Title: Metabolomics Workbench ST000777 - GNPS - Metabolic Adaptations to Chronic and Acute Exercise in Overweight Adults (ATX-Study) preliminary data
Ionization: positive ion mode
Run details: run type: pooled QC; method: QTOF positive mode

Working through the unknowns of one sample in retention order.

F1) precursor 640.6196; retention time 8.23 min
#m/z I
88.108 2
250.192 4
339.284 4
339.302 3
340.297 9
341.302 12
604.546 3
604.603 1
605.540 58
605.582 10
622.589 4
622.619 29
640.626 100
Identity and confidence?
Ion formula probably C40H82NO4+. This scan alone may not settle the call.

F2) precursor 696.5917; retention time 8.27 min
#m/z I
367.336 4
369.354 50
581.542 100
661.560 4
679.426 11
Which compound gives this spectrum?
Ion formula probably C45H78NO4+. This scan alone may not settle the call.

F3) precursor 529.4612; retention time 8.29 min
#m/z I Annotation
119.050 2
147.043 17 C9H7O2+
165.052 16
203.106 11 C13H15O2+
221.117 17 C13H17O3+
259.170 21 C17H23O2+
259.193 1
277.175 1
277.183 4
473.401 13 C31H53O3+ (loss of C4H8)
529.464 100 C35H61O3+ precursor
Which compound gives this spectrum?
[M+H]+ of C35H60O3; a weak lead is CCCCCCCCCCCCCCCCCCOC(=O)C=Cc1cc(C(C)(C)C)c(O)c(C(C)(C)C)c1 or something close to it.
Possible structures for C35H60O3 [M+H]+ (probability): CCCCCCCCCCCCCCCCCCOC(=O)C=Cc1cc(C(C)(C)C)c(O)c(C(C)(C)C)c1: 0.68; other: 0.32

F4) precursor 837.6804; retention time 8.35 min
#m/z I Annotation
654.614 16
778.607 27 C44H86NNaO6P+ (loss of C3H9N)
837.681 100 C47H95N2NaO6P+ precursor
What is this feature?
Probably SM 42:1;O2, C47H95N2O6P, as [M+Na]+.

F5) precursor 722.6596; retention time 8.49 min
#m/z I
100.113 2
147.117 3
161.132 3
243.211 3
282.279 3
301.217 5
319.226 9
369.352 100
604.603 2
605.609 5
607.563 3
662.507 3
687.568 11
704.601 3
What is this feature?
Tentative formulas, best first: C45H88NO5+ 0.34. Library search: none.

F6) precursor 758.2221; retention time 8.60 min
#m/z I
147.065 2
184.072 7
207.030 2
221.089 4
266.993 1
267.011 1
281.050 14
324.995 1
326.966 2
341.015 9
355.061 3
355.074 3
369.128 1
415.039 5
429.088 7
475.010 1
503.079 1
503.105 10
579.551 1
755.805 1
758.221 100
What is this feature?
Likely siloxane background ion.

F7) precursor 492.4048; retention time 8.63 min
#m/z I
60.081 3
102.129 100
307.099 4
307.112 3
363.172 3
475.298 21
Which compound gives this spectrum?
Low-mass fragments fit 102.129 C6H16N+. Tentative formulas, best first: C30H54NO4+ 0.45. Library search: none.

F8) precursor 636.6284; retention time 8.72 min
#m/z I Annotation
236.237 4
250.252 19 C17H32N+
252.270 3
264.268 22 C18H34N+
268.266 5
282.279 3
588.604 3
600.603 11
618.617 100 C41H80NO2+ (loss of H2O)
636.632 23 C41H82NO3+ precursor
What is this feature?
Tentatively the lipid Cer 41:1;O2 (C41H81NO3, [M+H]+).

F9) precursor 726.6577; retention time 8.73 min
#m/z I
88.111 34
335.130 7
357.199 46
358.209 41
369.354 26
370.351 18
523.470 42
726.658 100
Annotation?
Ion formula C44H88NO6+; adduct and structure open. This scan alone may not settle the call.

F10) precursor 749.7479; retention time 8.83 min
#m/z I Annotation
59.065 4
184.069 3
252.264 3
264.268 24 C18H34N+
282.277 5 C18H36NO+
370.353 6
381.212 2
432.344 8
433.355 15
602.639 5
614.632 4
614.659 5 C43H84N+
632.633 100 C42H82NO2+
650.643 29 C42H84NO3+ (loss of C6H13N)
650.682 5 C43H88NO2+ (loss of C5H9NO)
749.752 38 C48H97N2O3+ precursor
Best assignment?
Probably Cer 48:2;O2, C48H93NO3, as [M+NH4]+.

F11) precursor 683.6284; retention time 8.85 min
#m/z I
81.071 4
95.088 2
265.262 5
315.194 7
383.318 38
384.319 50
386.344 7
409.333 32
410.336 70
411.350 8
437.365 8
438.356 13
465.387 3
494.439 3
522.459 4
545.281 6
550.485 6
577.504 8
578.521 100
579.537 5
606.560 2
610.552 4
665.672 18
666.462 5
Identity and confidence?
Ion formula probably C41H83N2O5+. Another ion of the same compound would help confirm this.

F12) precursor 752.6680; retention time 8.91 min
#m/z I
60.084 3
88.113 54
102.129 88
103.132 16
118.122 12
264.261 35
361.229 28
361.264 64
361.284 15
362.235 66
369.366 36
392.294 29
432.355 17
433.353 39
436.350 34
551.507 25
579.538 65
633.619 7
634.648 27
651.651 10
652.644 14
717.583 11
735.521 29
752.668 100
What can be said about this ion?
Low-mass fragments fit 118.122 C6H16NO+, 88.113 C5H14N+. Formula: undetermined. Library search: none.

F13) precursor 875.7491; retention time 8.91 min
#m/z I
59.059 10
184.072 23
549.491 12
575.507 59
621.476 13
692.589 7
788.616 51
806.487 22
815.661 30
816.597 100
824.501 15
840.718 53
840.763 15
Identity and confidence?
Neutral losses: H2O + NH3 to 840.718. Low-mass fragments fit 59.059 C2H7N2+. Formula: undetermined. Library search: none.

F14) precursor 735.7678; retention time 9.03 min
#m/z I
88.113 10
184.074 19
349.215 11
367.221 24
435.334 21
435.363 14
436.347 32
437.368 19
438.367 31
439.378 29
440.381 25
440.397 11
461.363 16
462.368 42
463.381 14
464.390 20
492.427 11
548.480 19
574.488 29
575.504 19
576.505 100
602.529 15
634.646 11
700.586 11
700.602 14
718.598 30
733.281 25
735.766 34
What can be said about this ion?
Low-mass fragments fit 88.113 C5H14N+. Formula: undetermined. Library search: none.

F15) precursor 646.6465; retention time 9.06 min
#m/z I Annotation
79.060 1
135.115 2
147.112 1
147.124 1
161.132 2 C12H17+
162.133 2
175.149 1
189.159 2
203.175 1
217.194 3 C16H25+
233.230 1
243.204 2
244.208 1
252.264 2
264.270 34 C18H34N+
277.212 3
278.286 9 C19H36N+
282.285 3
292.303 3
367.330 3
368.330 2
368.348 2
369.353 22
370.355 33
425.326 1
616.639 7 C42H82NO+ (loss of CH2O)
628.639 17 C43H82NO+ (loss of H2O)
646.646 100 C43H84NO2+ precursor
Best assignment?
Ion formula probably C43H84NO2+. Another ion of the same compound would help confirm this.

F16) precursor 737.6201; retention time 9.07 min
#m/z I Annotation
59.063 6
179.015 1
367.210 6
440.380 3
519.439 14 C33H59O4+
520.445 14
578.537 7
579.536 20 C37H71O4+
646.657 1
702.579 10 C47H76NO3+ (loss of H2O + NH3)
702.595 3
735.323 5
737.618 100 C47H81N2O4+ precursor
What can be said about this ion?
Ion formula probably C47H81N2O4+. Another ion of the same compound would help confirm this.

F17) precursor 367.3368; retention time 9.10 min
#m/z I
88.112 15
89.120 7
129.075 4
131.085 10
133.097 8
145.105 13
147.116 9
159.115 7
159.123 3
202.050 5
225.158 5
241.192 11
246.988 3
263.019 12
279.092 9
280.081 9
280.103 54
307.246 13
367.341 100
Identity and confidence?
Low-mass fragments fit 131.085 C10H11+, 88.112 C5H14N+. Formula: undetermined. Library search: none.

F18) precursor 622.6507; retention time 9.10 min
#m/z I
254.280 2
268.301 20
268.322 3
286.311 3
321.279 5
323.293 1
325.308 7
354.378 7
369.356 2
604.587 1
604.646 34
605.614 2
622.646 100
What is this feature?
Ion formula C41H84NO2+; adduct and structure open. This scan alone may not settle the call.

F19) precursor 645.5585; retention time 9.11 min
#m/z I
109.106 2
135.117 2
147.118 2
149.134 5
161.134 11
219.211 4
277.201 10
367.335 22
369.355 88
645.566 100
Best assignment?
Ion formula probably C45H73O2+. This scan alone may not settle the call.
